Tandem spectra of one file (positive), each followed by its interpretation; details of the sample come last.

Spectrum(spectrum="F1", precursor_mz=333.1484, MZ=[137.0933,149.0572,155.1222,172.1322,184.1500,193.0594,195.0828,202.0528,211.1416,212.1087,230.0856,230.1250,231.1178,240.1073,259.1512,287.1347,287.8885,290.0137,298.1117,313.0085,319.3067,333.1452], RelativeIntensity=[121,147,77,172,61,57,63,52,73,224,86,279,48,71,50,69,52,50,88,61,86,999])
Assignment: Neutral losses: H2O + NH3 to 298.1117. RT 2.7 min.

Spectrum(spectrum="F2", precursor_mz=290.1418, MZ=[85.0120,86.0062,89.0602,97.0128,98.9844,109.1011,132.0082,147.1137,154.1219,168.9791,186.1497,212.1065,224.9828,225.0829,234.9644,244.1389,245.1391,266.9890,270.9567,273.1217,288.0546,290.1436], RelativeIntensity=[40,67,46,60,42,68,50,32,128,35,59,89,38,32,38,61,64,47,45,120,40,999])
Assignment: Small ions: 109.1011 C8H13+, 89.0602 C4H9O2+. RT 3.1 min.

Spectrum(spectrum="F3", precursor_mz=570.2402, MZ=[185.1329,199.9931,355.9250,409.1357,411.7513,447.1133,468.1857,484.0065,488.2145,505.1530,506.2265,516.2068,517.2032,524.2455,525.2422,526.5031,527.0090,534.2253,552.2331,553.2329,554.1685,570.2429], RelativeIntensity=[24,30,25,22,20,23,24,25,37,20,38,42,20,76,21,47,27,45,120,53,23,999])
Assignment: Neutral losses: 3 H2O to 516.2068. RT 3.7 min.

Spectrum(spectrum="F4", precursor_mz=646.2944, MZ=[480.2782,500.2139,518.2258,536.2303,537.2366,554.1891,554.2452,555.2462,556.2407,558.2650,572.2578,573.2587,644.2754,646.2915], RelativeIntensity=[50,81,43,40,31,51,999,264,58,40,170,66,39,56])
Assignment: Candidate ion formulas, none certain: C34H43F3N3O4S+ (84% of fragment height). RT 4.2 min.

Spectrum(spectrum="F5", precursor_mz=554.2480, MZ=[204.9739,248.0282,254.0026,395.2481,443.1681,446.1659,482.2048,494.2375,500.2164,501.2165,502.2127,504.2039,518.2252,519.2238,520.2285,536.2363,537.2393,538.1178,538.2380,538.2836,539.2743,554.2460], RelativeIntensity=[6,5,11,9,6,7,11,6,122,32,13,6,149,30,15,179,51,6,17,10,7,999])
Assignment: Neutral losses: H2O to 536.2363, 2 H2O to 518.2252, 3 H2O to 500.2164. RT 4.2 min.

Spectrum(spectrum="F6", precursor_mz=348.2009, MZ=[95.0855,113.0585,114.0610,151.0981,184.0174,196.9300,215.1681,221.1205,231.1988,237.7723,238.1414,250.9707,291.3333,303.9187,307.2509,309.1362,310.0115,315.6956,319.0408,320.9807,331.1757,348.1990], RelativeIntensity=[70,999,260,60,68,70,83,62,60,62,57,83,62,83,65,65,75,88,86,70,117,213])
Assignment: Small ions: 151.0981 C7H11N4+, 95.0855 C7H11+. RT 5.1 min.

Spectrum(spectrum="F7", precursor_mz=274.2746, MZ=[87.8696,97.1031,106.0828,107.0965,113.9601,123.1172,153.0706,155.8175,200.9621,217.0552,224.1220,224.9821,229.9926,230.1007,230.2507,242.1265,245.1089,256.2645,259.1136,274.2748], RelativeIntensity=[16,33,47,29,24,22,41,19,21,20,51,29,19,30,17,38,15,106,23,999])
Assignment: Tentative composition C16H36NO2+. RT 5.3 min.

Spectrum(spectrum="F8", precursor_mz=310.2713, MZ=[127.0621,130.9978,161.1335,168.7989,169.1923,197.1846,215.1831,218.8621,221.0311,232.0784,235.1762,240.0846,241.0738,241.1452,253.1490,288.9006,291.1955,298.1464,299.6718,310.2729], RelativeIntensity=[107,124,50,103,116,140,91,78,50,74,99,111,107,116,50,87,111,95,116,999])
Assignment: Tentative composition C17H37NNaO2+. Another ion of the same compound would help confirm this. RT 5.8 min.

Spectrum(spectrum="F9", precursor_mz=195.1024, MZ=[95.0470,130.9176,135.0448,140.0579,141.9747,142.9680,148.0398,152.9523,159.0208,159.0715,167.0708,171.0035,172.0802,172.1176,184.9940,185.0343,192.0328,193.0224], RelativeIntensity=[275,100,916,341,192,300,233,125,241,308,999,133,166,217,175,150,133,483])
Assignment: Neutral losses: C2H4 to 167.0708. Small ions: 167.0708 C9H11O3+. RT 6.0 min.

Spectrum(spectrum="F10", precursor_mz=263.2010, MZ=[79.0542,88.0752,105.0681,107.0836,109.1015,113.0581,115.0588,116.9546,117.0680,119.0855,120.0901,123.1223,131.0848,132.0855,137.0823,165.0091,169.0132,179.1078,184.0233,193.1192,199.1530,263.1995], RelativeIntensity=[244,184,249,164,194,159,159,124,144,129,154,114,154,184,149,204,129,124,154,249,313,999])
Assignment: Tentative composition C17H27O2+. Much of the strong signal is not assigned to this ion. RT 6.4 min.

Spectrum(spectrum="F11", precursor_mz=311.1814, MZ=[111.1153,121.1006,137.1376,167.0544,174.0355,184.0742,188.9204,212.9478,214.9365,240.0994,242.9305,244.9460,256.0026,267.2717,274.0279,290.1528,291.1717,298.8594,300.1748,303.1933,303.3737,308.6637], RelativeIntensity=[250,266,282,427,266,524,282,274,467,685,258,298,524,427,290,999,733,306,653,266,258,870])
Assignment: Small ions: 121.1006 C9H13+. RT 8.2 min.

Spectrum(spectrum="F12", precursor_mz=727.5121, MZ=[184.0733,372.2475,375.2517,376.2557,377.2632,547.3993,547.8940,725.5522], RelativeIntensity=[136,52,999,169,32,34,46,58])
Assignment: Tentative composition C42H72NaO8+. RT 8.2 min.
Annotated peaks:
184.0733 C9H12O4+•

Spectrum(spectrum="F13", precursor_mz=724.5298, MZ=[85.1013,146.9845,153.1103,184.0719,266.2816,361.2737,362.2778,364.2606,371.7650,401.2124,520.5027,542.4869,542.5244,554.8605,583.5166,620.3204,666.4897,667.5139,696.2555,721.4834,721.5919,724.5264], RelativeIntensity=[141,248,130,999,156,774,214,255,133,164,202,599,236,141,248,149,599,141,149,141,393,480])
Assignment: Tentative composition C41H75NO7P+. RT 8.4 min.

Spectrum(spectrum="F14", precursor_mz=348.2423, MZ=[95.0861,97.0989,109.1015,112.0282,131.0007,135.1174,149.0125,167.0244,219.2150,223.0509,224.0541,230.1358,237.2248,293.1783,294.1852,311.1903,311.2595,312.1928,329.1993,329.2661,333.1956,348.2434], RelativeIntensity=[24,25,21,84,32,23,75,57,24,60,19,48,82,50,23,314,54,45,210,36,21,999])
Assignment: Small ions: 135.1174 C10H15+, 109.1015 C8H13+, 95.0861 C7H11+. RT 8.5 min.

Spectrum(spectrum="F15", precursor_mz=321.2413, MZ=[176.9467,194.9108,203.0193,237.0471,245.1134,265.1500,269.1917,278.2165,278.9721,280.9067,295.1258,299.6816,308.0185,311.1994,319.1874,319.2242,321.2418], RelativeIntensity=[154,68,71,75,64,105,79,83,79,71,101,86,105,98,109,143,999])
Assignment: Tentative composition C18H34NaO3+. Another ion of the same compound would help confirm this. RT 8.5 min.

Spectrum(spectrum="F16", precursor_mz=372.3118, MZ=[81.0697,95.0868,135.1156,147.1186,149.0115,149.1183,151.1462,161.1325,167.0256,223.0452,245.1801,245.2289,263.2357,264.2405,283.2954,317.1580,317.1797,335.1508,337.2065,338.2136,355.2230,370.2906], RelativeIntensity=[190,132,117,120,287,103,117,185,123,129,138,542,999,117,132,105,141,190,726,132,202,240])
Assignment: Tentative composition C21H42NO4+. Much of the strong signal is not assigned to this ion. RT 8.9 min.

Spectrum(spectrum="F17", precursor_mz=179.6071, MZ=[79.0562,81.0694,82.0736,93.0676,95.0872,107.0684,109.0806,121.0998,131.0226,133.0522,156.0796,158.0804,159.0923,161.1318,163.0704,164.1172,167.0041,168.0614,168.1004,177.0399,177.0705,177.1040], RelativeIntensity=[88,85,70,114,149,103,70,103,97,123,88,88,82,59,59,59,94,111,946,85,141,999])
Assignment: Unknown. RT 8.9 min.

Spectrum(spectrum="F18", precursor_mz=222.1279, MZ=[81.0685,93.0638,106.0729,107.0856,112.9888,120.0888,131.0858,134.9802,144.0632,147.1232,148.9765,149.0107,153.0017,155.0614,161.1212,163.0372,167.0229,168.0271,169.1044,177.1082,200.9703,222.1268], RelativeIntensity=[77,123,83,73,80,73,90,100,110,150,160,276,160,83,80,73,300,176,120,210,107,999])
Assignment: No confident match or formula. RT 9.0 min.

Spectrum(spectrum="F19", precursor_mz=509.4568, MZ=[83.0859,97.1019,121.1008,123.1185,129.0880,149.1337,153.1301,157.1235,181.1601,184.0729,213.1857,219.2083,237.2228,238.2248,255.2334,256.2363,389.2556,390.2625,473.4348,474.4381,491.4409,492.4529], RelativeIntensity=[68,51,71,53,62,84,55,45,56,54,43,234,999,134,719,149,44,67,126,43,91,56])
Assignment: Possibly a dimer of the ion at 255.2334. Neutral losses: 2 H2O to 473.4348. Small ions: 121.1008 C9H13+, 97.1019 C7H13+, 83.0859 C6H11+. RT 9.2 min.

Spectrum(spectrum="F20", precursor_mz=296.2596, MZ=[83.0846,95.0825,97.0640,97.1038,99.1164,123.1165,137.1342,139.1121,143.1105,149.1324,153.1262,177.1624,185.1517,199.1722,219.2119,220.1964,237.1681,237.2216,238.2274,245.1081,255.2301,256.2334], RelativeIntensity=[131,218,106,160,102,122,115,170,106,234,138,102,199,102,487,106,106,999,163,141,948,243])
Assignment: Small ions: 149.1324 C11H17+, 139.1121 C9H15O+, 123.1165 C9H15+, 99.1164 C7H15+. RT 9.2 min.

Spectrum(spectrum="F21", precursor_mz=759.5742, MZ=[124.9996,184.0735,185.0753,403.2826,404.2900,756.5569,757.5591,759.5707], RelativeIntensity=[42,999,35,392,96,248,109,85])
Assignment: Probably PC 34:2, C42H80NO8P, as [M+H]+. What was isolated is the M+1 isotope of that ion. RT 9.4 min.

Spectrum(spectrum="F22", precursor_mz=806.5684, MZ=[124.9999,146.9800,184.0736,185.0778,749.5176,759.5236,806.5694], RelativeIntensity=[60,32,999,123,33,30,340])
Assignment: Probably PC 38:6, C46H80NO8P, as [M+H]+. This scan alone may not settle the call. RT 9.7 min.
Annotated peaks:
124.9999 C2H6O4P+
184.0736 C5H15NO4P+
806.5694 C46H81NO8P+ precursor

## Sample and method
Organism or sample type: Mus musculus
Mass spectrometer: Bruker impact HD (Q-TOF)
Preparation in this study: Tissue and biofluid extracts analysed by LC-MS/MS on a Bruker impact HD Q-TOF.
This injection: material: maternal small intestine; time: embryonic day 17.5; treatment: poly(I:C) (maternal immune stimulation)
Project: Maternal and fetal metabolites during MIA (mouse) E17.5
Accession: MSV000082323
